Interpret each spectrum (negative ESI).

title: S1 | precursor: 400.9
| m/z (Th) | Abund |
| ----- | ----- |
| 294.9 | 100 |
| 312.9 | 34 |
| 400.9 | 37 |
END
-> Likely inorganic or metal-containing ion. This scan alone may not settle the call. (p = 0.78). Retention time: 11.9 min.

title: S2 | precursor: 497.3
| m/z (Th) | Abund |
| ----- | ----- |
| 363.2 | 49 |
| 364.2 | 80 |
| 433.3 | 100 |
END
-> Ion formula probably C29H50ClO4-. Another ion of the same compound would help confirm this. Retention time: 11.4 min.

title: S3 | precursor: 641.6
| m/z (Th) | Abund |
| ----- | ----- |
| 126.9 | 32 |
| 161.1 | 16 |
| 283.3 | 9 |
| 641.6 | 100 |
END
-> Ion formula probably C39H77O6-. This scan alone may not settle the call. Retention time: 10.9 min.

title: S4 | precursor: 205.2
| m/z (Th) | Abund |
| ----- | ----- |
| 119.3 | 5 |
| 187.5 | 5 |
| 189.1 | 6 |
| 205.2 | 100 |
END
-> Ion formula C14H21O-; adduct and structure open. This scan alone may not settle the call. Retention time: 14.6 min.

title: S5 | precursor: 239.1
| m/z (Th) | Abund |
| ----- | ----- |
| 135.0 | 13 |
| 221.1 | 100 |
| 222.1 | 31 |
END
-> C8H15O8-; most likely C8H16O8 as [M-H]-. No structure assigned. This scan alone may not settle the call. (p = 0.78). Retention time: 13.7 min.

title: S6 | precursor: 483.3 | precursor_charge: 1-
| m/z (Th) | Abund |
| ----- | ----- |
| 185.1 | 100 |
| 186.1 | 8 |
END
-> C31H47O4-; most likely C31H48O4 as [M-H]-. No structure assigned. Likely class: Prenol lipids. This scan alone may not settle the call. (p = 0.79). Retention time: 11.2 min.

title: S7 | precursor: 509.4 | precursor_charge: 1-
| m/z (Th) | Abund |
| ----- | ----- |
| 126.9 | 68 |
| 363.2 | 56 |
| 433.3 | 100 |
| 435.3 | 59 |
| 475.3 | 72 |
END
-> Ion formula probably C27H54ClO6-. Another ion of the same compound would help confirm this. Retention time: 10.8 min.

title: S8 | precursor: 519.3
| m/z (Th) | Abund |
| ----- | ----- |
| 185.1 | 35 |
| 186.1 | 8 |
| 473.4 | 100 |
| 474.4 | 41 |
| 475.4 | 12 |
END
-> Ion formula C31H48ClO4-; adduct and structure open. Another ion of the same compound would help confirm this. The spectrum may be mixed. Retention time: 11.3 min.

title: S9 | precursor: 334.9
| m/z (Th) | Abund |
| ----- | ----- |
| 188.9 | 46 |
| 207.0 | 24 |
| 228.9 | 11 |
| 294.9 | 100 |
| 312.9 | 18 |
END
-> Likely inorganic or metal-containing ion. This scan alone may not settle the call. (p = 0.78). Retention time: 12.1 min.

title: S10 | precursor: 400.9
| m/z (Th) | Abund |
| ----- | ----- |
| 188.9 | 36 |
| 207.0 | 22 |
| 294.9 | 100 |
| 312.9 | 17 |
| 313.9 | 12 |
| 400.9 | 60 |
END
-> Likely inorganic or metal-containing ion. This scan alone may not settle the call. (p = 0.78). Retention time: 15.0 min.

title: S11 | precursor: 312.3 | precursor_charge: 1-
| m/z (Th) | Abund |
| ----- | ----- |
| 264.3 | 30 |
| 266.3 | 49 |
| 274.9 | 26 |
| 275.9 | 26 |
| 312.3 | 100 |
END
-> Ion formula C19H38NO2-; adduct and structure open. This scan alone may not settle the call. Retention time: 10.8 min.

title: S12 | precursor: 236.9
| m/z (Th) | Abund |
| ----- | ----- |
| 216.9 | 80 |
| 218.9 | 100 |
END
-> Likely inorganic or metal-containing ion. This scan alone may not settle the call. (p = 0.78). Retention time: 11.6 min.

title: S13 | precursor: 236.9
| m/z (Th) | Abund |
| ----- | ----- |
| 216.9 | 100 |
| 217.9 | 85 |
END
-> Likely inorganic or metal-containing ion. This scan alone may not settle the call. (p = 0.78). Retention time: 11.6 min.

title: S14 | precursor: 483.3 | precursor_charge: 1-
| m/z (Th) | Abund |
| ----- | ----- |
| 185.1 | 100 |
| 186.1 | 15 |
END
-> Ion formula C31H47O4-; adduct and structure open. This scan alone may not settle the call. (p = 0.96). Retention time: 11.3 min.

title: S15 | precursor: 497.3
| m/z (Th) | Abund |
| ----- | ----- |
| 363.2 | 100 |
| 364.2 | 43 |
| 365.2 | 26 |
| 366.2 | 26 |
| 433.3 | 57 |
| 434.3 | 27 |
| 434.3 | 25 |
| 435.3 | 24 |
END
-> Ion formula C29H50ClO4-; adduct and structure open. Another ion of the same compound would help confirm this. Retention time: 11.3 min.

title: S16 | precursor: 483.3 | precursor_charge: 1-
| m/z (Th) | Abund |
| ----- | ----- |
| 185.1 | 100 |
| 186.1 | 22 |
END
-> Ion formula probably C31H45O4-. The selected precursor is its M+2 isotope peak. (p = 0.62). Retention time: 11.3 min.

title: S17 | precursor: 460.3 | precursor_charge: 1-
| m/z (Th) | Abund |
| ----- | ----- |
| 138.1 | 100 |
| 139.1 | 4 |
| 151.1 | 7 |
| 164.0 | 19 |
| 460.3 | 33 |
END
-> Ion formula C28H46NO4-; adduct and structure open. This scan alone may not settle the call. (p = 0.92). Retention time: 11.3 min.
Candidates for C28H47NO4 [M-H]-, with the chance of each: CC(=CCOC(=O)CCC1=C(C)C(O)=NC1=O)CCCC(C)CCCC(C)CCCC(C)C, p=22%; other, p=78%

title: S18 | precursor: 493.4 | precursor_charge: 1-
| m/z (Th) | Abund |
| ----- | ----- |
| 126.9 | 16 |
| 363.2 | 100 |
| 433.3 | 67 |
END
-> Ion formula probably C30H53O5-. Another ion of the same compound would help confirm this. Retention time: 11.1 min.

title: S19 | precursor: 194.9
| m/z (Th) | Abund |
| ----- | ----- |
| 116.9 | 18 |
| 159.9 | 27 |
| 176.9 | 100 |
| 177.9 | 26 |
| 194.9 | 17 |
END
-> Likely inorganic or metal-containing ion. This scan alone may not settle the call. (p = 0.78). Retention time: 12.0 min.

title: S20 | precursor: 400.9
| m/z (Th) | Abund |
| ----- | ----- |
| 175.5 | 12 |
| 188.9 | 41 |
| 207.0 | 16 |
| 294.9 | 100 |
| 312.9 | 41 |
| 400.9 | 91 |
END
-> Likely inorganic or metal-containing ion. This scan alone may not settle the call. (p = 0.78). Retention time: 12.1 min.

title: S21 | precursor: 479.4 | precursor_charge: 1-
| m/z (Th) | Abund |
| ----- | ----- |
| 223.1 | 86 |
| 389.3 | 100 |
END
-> Ion formula probably C29H51O5-. This scan alone may not settle the call. Retention time: 11.0 min.

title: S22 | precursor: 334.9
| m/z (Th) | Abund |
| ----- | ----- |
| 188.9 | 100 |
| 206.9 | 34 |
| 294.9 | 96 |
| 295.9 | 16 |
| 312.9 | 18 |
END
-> Likely inorganic or metal-containing ion. This scan alone may not settle the call. (p = 0.78). Retention time: 14.9 min.

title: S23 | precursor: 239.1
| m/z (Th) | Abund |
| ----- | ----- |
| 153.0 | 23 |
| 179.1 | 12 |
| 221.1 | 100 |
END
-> Ion formula C8H15O8-; adduct and structure open. This scan alone may not settle the call. Retention time: 13.6 min.

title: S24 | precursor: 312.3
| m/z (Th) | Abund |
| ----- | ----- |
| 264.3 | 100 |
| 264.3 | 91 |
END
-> Ion formula C19H38NO2-; adduct and structure open. This scan alone may not settle the call. Retention time: 10.8 min.

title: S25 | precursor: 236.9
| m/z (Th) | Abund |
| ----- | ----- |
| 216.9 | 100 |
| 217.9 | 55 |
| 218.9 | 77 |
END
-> Likely inorganic or metal-containing ion. This scan alone may not settle the call. (p = 0.78). Retention time: 11.7 min.

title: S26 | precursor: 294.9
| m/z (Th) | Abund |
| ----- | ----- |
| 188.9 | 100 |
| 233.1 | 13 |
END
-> Likely inorganic or metal-containing ion. This scan alone may not settle the call. (p = 0.78). Retention time: 12.0 min.

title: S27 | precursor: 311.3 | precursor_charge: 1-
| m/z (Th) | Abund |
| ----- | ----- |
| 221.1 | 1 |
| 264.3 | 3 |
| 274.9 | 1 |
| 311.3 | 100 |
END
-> Ion formula C20H39O2-; adduct and structure open. This scan alone may not settle the call. Retention time: 11.1 min.

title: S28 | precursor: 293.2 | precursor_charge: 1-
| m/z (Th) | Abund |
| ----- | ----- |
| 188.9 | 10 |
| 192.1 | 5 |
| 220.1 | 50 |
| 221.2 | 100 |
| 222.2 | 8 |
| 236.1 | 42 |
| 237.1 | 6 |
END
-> Ion formula C17H25O4-; adduct and structure open. This scan alone may not settle the call. (p = 0.97). Retention time: 13.7 min.

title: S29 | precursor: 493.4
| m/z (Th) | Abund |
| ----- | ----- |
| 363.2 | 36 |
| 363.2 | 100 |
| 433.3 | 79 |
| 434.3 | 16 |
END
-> Ion formula probably C30H53O5-. Another ion of the same compound would help confirm this. Retention time: 11.1 min.

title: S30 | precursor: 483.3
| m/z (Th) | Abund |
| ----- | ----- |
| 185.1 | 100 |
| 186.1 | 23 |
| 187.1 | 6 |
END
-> Ion formula probably C31H45O4-. The selected precursor is its M+2 isotope peak. (p = 0.55). Retention time: 11.2 min.

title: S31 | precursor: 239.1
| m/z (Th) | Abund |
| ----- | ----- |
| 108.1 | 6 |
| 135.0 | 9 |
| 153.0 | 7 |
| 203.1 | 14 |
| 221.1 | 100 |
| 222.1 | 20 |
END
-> C8H15O8-; most likely C8H16O8 as [M-H]-. No structure assigned. This scan alone may not settle the call. (p = 0.78). Retention time: 13.7 min.

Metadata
Sample origin: Asparagopsis taxiformis
Instrument: Bruker timsTOF
Time: Fall
Sampling year: 2021
Material: gametophyte thalli
Sample metadata: chromatography: Reversed phase; Phenomenex Kinetex C18 (50 x 2.1mm,1.7um)
Study: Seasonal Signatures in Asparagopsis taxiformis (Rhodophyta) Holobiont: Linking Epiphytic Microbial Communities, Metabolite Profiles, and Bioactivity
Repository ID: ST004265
